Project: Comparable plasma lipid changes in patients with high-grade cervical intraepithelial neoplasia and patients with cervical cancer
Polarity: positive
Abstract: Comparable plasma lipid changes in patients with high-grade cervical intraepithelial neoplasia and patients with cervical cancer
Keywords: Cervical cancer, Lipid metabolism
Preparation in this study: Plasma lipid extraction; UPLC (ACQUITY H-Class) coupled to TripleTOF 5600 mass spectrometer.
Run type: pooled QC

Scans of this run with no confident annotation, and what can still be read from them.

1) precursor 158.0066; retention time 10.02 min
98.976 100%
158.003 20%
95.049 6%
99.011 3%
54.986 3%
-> Likely inorganic or metal-containing ion. Confidence 0.65.

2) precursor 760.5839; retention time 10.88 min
760.583 100% precursor
184.073 10% C5H15NO4P+
758.219 2%
-> Ion C42H83NO8P+, likely [M+H]+ of C42H82NO8P; structure open. Class: Glycerophospholipids. Confidence 0.93.

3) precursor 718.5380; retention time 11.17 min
718.529 100%
718.537 91% precursor
718.548 73%
577.515 40% C37H69O4+
577.502 14%
577.508 14%
55.059 4%
-> Ion C39H77NO8P+, likely [M+H]+ of C39H76NO8P; structure open. Confidence 0.74.

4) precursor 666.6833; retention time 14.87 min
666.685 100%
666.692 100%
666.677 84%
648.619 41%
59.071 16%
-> Likely inorganic or metal-containing ion. Confidence 0.80.

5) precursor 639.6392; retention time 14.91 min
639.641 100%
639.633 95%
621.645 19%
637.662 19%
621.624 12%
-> Likely inorganic or metal-containing ion. Confidence 0.65.

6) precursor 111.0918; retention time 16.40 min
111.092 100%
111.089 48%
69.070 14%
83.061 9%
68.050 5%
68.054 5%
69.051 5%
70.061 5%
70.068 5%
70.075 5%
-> Ion formula C6H11N2+; adduct and structure open.

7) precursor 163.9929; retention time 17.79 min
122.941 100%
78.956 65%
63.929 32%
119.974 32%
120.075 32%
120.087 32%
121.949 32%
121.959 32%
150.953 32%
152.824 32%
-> Likely inorganic or metal-containing ion. Confidence 0.65.
